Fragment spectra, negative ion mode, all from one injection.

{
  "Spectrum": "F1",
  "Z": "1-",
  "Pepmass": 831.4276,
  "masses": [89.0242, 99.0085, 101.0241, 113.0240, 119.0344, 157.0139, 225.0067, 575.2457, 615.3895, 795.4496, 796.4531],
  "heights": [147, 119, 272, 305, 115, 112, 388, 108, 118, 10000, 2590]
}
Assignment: Likely formula C42H68O14 ([M+Cl]-, ion C42H68ClO14-). This ion alone may not settle the call. Confidence 0.82. RT = 272 s Energy setting: 30.
Annotated peaks: m/z 795.4496 C42H67O14- (loss of HCl)

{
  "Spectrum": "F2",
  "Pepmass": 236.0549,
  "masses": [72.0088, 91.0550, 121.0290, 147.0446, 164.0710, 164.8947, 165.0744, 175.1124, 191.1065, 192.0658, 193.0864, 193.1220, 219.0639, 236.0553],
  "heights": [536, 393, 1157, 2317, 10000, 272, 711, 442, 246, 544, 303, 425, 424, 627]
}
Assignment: Tentatively N-(carboxycarbonyl)-phenylalanine, O=C(O)C(=O)NC(Cc1ccccc1)C(=O)O or a related isomer (C11H11NO5, [M-H]-). Class: Carboxylic acids and derivatives. Confidence 0.52. RT = 282 s Energy setting: 30.
Annotated peaks: m/z 236.0553 C11H10NO5- (precursor) | m/z 192.0658 C10H10NO3- (loss of CO2) | m/z 164.0710 C9H10NO2- (loss of C2O3) | m/z 147.0446 C9H7O2- (loss of C2H3NO3) | m/z 121.0290 C7H5O2- (loss of C4H5NO3) | m/z 72.0088 C2H2NO2- (loss of C9H8O3)
Structure candidates for C11H11NO5 [M-H]-, most likely first: N-(carboxycarbonyl)-phenylalanine, O=C(O)C(=O)NC(Cc1ccccc1)C(=O)O, p=0.45 | not listed, p=0.55

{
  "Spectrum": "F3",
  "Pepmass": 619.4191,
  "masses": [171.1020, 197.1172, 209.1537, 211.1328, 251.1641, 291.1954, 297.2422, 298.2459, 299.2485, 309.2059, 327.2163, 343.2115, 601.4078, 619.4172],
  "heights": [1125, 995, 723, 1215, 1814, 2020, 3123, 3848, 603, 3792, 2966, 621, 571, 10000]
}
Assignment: Ion formula C36H59O8-; adduct and structure open. Confidence 0.93. RT = 280 s Energy setting: 30.
Annotated peaks: m/z 619.4172 C36H59O8- (precursor) | m/z 601.4078 C36H57O7- (loss of H2O) | m/z 343.2115 C18H31O6- | m/z 327.2163 C18H31O5- | m/z 309.2059 C18H29O4- | m/z 297.2422 C18H33O3- | m/z 291.1954 C18H27O3- | m/z 251.1641 C15H23O3- | m/z 211.1328 C12H19O3- | m/z 209.1537 C13H21O2- | m/z 197.1172 C11H17O3- | m/z 171.1020 C9H15O3-

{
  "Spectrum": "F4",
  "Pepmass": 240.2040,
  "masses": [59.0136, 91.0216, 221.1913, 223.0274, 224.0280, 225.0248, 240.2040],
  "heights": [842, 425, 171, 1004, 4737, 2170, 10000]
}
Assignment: Ion formula C15H27O2-; adduct and structure open. The selected precursor is its M+1 isotope peak. RT = 307 s Energy setting: 30.

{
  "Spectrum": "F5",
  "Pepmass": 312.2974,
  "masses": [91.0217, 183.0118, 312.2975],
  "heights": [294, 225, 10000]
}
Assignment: Best ion formula, uncertain: C20H39O2-. The selected precursor is its M+1 isotope peak. RT = 304 s Energy setting: 30.

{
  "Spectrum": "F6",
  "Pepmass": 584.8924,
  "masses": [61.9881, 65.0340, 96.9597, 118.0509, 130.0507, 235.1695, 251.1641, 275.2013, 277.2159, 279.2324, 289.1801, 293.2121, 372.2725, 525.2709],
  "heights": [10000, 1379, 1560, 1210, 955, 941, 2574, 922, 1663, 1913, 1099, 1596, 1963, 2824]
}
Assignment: Fragments with one fitting formula: 130.0507 C5H8NO3-, 118.0509 C4H8NO3-. RT = 313 s Energy setting: 30.

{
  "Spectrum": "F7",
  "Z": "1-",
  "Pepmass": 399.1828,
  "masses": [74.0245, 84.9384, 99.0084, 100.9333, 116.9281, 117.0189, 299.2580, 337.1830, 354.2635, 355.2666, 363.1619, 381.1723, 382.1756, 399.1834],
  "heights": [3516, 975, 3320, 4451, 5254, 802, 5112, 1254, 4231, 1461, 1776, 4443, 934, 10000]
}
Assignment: Mass differences fit H2O to 381.1723, 2 H2O to 363.1619. Fragments with one fitting formula: 117.0189 C4H5O4-, 99.0084 C4H3O3-, 74.0245 C2H4NO2-. RT = 293 s Energy setting: 30.

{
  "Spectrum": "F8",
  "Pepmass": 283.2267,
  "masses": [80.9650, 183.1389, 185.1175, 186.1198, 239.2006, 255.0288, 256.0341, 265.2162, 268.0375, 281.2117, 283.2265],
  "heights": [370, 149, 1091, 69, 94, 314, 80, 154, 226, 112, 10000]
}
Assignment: A weak lead: FA 17:1;O, C17H32O3, [M-H]-. Confidence 0.70. The spectrum may be mixed. RT = 276 s Energy setting: 30.
Annotated peaks: m/z 283.2265 C17H31O3- (precursor) | m/z 265.2162 C17H29O2- (loss of H2O) | m/z 239.2006 C15H27O2- (loss of C2H4O) | m/z 185.1175 C10H17O3- (loss of C7H14) | m/z 183.1389 C11H19O2- (loss of C6H12O)

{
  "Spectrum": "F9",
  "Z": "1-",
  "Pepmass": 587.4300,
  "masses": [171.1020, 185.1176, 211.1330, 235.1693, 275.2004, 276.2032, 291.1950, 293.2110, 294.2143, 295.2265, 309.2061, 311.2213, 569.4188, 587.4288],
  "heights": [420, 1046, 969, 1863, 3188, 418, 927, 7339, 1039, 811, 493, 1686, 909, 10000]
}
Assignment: Best ion formula, uncertain: C36H59O6-. Confidence 0.77. RT = 300 s Energy setting: 30.
Annotated peaks: m/z 587.4288 C36H59O6- (precursor) | m/z 569.4188 C36H57O5- (loss of H2O) | m/z 311.2213 C18H31O4- | m/z 309.2061 C18H29O4- | m/z 295.2265 C18H31O3- | m/z 293.2110 C18H29O3- | m/z 291.1950 C18H27O3- | m/z 275.2004 C18H27O2- | m/z 235.1693 C15H23O2- | m/z 211.1330 C12H19O3- | m/z 185.1176 C10H17O3- | m/z 171.1020 C9H15O3-

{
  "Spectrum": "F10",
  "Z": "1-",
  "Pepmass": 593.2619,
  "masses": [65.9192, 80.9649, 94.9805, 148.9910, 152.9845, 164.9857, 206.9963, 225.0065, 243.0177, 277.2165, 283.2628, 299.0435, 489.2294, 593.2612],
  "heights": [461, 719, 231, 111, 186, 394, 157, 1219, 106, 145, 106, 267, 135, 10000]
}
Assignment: No annotation. RT = 299 s Energy setting: 30.

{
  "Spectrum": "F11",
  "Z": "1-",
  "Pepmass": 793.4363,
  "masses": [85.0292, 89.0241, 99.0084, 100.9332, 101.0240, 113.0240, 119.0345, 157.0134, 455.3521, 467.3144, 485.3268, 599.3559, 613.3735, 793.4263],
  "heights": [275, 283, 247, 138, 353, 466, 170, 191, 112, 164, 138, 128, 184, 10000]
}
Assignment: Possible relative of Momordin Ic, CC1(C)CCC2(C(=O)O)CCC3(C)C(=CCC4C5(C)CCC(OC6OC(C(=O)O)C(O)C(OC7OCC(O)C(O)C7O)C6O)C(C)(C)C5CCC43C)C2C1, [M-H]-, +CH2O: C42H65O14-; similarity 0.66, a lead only. Mass differences fit C6H12O6 to 613.3735. Fragments with one fitting formula: 157.0134 C6H5O5-, 119.0345 C4H7O4-, 113.0240 C5H5O3-, 101.0240 C4H5O3-, 99.0084 C4H3O3-, 89.0241 C3H5O3-, 85.0292 C4H5O2-. RT = 288 s Energy setting: 30.

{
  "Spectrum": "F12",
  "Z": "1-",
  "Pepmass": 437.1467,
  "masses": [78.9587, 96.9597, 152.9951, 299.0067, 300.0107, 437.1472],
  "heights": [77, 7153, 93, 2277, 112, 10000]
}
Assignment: Candidate ion formulas, none certain: C18H29O10S-, score 0.23. RT = 304 s Energy setting: 30.

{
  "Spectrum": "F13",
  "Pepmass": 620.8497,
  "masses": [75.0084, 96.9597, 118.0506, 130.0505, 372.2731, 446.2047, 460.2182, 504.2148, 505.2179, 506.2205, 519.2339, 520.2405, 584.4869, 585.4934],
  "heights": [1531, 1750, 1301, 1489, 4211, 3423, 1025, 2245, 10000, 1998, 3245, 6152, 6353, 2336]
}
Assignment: Fragments with one fitting formula: 130.0505 C5H8NO3-, 118.0506 C4H8NO3-, 75.0084 C2H3O3-. RT = 314 s Energy setting: 30.

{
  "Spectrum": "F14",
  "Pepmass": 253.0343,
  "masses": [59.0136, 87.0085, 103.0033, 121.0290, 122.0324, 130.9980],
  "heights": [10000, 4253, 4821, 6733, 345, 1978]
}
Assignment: [M-H]- of C11H10O7; best candidate, uncertain: Benzoyl meso-tartaric acid, O=C(OC(C(=O)O)C(O)C(=O)O)c1ccccc1. Confidence 0.67. The spectrum may be mixed. RT = 311 s Energy setting: 30.
Annotated peaks: m/z 130.9980 C4H3O5- (loss of C7H6O2) | m/z 121.0290 C7H5O2- (loss of C4H4O5) | m/z 103.0033 C3H3O4- (loss of C8H6O3) | m/z 87.0085 C3H3O3- (loss of C8H6O4) | m/z 59.0136 C2H3O2- (loss of C9H6O5)
Structure candidates for C11H10O7 [M-H]-, most likely first: Benzoyl meso-tartaric acid, O=C(OC(C(=O)O)C(O)C(=O)O)c1ccccc1, p=0.67 | 4-benzoyloxy-2,3-dihydroxy-4-oxobutanoic acid, O=C(OC(=O)C(O)C(O)C(=O)O)c1ccccc1, p=0.08 | not listed, p=0.25

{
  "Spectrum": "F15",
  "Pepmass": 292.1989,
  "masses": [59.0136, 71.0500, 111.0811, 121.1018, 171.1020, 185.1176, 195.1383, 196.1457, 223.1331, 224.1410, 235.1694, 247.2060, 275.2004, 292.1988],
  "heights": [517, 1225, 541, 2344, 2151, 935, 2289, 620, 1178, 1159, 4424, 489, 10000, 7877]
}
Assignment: Fragments with one fitting formula: 121.1018 C9H13-, 111.0811 C7H11O-, 71.0500 C4H7O-, 59.0136 C2H3O2-. RT = 271 s Energy setting: 30.

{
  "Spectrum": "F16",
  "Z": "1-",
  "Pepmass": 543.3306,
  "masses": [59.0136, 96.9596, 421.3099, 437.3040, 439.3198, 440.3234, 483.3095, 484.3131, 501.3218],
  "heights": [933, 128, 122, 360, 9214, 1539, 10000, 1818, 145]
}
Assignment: Mass differences fit C2H4O2 to 483.3095. Fragments with one fitting formula: 59.0136 C2H3O2-. RT = 294 s Energy setting: 30.

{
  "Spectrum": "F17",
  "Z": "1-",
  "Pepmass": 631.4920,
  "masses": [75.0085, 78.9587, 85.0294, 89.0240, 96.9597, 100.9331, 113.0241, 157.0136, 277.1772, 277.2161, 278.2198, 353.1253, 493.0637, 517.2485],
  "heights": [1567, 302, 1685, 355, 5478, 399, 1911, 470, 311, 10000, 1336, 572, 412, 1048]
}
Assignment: Best ion formula, uncertain: C39H67O6-. RT = 302 s Energy setting: 30.
Annotated peaks: m/z 277.2161 C18H29O2- | m/z 157.0136 C6H5O5- | m/z 113.0241 C5H5O3- | m/z 85.0294 C4H5O2- | m/z 75.0085 C2H3O3-

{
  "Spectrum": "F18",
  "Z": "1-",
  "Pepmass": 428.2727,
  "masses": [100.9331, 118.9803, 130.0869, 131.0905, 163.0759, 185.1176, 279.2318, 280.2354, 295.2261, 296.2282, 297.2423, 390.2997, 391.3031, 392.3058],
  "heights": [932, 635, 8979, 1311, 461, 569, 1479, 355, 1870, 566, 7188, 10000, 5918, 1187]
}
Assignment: Likely formula C24H41NO3 ([M+Cl]-, ion C24H41ClNO3-). The selected precursor is its M+2 isotope peak. Confidence 0.72. RT = 312 s Energy setting: 30.

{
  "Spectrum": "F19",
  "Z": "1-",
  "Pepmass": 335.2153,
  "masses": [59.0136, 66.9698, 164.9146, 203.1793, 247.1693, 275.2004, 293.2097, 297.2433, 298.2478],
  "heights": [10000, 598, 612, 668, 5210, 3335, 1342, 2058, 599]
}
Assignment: Best ion formula, uncertain: C18H34ClO3-. The selected precursor is its M+2 isotope peak. Confidence 0.78. RT = 281 s Energy setting: 30.

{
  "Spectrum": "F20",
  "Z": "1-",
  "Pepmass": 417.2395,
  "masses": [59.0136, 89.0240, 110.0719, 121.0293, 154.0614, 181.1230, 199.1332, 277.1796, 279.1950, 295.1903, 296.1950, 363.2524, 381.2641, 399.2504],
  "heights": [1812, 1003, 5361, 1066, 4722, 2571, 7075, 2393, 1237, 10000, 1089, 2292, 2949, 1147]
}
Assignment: Best ion formula, uncertain: C22H38ClO5-. This ion alone may not settle the call. Confidence 0.88. RT = 276 s Energy setting: 30.
Annotated peaks: m/z 381.2641 C22H37O5- (loss of HCl) | m/z 363.2524 C22H35O4- (loss of H3ClO) | m/z 295.1903 C17H27O4- (loss of C5H11ClO) | m/z 279.1950 C17H27O3- (loss of C5H11ClO2) | m/z 199.1332 C11H19O3- | m/z 181.1230 C11H17O2- | m/z 121.0293 C7H5O2- | m/z 89.0240 C3H5O3- | m/z 59.0136 C2H3O2-

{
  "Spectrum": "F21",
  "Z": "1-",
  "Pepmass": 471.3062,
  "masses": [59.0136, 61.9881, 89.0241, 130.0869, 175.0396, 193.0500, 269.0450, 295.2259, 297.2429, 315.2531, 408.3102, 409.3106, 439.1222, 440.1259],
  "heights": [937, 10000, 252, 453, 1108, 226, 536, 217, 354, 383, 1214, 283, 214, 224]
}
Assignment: Candidate ion formulas, none certain: C24H43N2O7-, score 0.40. Fragments with one fitting formula: 59.0136 C2H3O2-. RT = 287 s Energy setting: 30.

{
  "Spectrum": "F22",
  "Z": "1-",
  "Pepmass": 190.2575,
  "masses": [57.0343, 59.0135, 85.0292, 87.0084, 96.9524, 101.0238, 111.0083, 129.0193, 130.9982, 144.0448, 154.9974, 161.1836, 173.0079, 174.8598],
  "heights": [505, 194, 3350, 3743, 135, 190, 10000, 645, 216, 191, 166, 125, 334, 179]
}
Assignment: Unknown. RT = 273 s Energy setting: 30.

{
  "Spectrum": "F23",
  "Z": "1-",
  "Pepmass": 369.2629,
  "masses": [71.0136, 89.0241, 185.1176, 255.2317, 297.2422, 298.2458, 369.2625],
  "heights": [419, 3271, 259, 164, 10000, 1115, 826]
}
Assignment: A weak lead: FA 18:1;O ester of lactic acid, C21H38O5, [M-H]-. Confidence 0.64. RT = 303 s Energy setting: 30.
Annotated peaks: m/z 369.2625 C21H37O5- (precursor) | m/z 297.2422 C18H33O3- (loss of C3H4O2) | m/z 89.0241 C3H5O3- | m/z 71.0136 C3H3O2-

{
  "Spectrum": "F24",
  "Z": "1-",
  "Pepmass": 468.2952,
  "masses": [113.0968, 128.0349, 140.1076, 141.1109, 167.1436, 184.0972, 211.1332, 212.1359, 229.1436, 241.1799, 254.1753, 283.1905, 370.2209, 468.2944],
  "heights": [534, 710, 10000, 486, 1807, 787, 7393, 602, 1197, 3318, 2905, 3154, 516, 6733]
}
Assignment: Likely formula C25H43NO7 ([M-H]-, ion C25H42NO7-). Confidence 0.78. RT = 290 s Energy setting: 30.
Annotated peaks: m/z 468.2944 C25H42NO7- (precursor) | m/z 283.1905 C16H27O4- (loss of C9H15NO3) | m/z 254.1753 C14H24NO3- | m/z 241.1799 C14H25O3- | m/z 229.1436 C12H21O4- | m/z 211.1332 C12H19O3- | m/z 184.0972 C9H14NO3- | m/z 167.1436 C11H19O- | m/z 140.1076 C8H14NO- | m/z 128.0349 C5H6NO3- | m/z 113.0968 C7H13O-

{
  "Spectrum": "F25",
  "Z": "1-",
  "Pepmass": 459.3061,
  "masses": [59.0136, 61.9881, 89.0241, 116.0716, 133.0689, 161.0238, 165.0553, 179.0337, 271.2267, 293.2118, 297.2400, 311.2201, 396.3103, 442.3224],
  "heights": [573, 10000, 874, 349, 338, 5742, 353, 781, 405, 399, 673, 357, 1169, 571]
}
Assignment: Fragments with one fitting formula: 89.0241 C3H5O3-, 59.0136 C2H3O2-. RT = 290 s Energy setting: 30.

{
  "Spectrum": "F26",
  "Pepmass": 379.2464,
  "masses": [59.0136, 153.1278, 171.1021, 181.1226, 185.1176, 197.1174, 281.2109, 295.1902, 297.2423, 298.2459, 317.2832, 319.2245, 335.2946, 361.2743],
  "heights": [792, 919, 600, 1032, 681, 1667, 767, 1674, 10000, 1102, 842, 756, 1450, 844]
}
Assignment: Best ion formula, uncertain: C22H35O5-. Confidence 0.70. RT = 283 s Energy setting: 30.
Annotated peaks: m/z 297.2423 C18H33O3- (loss of C4H2O2) | m/z 295.1902 C17H27O4- (loss of C5H8O) | m/z 281.2109 C17H29O3- (loss of C5H6O2) | m/z 197.1174 C11H17O3- (loss of C11H18O2) | m/z 185.1176 C10H17O3- (loss of C12H18O2) | m/z 181.1226 C11H17O2- (loss of C11H18O3) | m/z 171.1021 C9H15O3- | m/z 153.1278 C10H17O- | m/z 59.0136 C2H3O2-

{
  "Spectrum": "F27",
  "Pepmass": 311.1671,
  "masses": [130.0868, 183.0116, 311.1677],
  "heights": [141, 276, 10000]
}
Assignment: Likely formula C17H28O3S ([M-H]-, ion C17H27O3S-). This scan alone may not settle the call. Confidence 0.83. The spectrum may be mixed. RT = 303 s Energy setting: 30.
Annotated peaks: m/z 311.1677 C17H27O3S- (precursor) | m/z 183.0116 C8H7O3S- (loss of C9H20)
Structure candidates for C17H28O3S [M-H]-, most likely first: 4-undecylbenzenesulfonic acid, CCCCCCCCCCCc1ccc(S(=O)(=O)O)cc1, p=0.21 | 4-undecan-3-ylbenzenesulfonic acid, CCCCCCCCC(CC)c1ccc(S(=O)(=O)O)cc1, p=0.09 | C11-LAS, CCCCCCC(CCCC)c1ccc(S(=O)(=O)O)cc1, p=0.03 | 4-undecan-2-ylbenzenesulfonic acid, CCCCCCCCCC(C)c1ccc(S(=O)(=O)O)cc1, p=0.03 | not listed, p=0.64

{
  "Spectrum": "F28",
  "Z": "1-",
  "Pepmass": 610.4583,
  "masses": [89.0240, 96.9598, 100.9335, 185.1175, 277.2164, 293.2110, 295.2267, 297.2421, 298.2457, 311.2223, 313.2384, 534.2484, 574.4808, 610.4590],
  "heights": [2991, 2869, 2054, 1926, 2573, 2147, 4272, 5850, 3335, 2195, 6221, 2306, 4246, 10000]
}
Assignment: Mass differences fit HCl to 574.4808. Fragments with one fitting formula: 89.0240 C3H5O3-. RT = 288 s Energy setting: 30.

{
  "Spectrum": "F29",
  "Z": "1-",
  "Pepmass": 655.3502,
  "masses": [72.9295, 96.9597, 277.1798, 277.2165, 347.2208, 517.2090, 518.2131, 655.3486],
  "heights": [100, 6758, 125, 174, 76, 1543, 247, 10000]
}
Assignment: Candidate ion formulas, none certain: C34H55O10S-, score 0.23. RT = 297 s Energy setting: 30.

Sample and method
Source: Medicago sativa (alfalfa silage)
MS platform: Thermo Orbitrap Exploris 120
Method: negative mode
Treatment: Lactiplantibacillus plantarum BX62 inoculation
Material: alfalfa silage
Sample metadata: factor: BX62 inoculation; chromatography: Reversed phase; Phenomenex Kinetex HILIC (50 x 2.1 mm, 2.6 μm); sample source: BX62 Silage
Data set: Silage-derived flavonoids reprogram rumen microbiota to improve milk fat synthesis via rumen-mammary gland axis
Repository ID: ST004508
